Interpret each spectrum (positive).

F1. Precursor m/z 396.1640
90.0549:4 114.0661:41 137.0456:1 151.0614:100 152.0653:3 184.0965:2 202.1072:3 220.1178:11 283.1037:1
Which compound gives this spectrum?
Small ions: 151.0614 C6H7N4O+, 114.0661 C4H8N3O+. No formula scored well. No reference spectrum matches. Retention 0.5 min.

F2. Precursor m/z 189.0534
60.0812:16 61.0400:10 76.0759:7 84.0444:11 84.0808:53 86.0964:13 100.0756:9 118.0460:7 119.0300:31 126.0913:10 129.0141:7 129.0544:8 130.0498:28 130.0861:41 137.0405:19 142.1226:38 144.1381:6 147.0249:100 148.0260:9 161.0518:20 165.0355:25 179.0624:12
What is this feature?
Small ions: 126.0913 C7H12NO+, 100.0756 C5H10NO+, 84.0808 C5H10N+, 84.0444 C4H6NO+, 60.0812 C3H10N+. Possible markers: 84.0808 (lysine or pipecolate immonium). No formula scored well. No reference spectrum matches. Retention 0.4 min.

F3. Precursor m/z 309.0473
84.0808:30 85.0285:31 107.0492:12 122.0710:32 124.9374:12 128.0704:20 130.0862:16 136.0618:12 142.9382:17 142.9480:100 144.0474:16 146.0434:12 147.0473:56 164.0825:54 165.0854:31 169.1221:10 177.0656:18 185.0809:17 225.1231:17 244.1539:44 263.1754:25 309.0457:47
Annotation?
Small ions: 130.0862 C6H12NO2+, 128.0704 C6H10NO2+, 122.0710 C6H8N3+, 107.0492 C7H7O+, 85.0285 C4H5O2+, 84.0808 C5H10N+. Possible markers: 84.0808 (lysine or pipecolate immonium). No formula scored well. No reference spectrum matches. Retention 0.4 min.

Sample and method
Species: Homo sapiens
Acquired on: Q Exactive
Preparation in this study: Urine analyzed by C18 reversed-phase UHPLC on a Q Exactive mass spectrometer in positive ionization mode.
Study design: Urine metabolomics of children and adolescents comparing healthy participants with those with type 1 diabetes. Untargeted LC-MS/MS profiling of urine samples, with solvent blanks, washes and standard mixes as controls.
Clinical group: type 1 diabetes
Method: C18 RP-UHPLC positive mode, Q Exactive
Material: urine
Dataset: SEED Grants - - Urine
Keywords: GNPS, Urine, SEED Grants, Metabolomics
Accession: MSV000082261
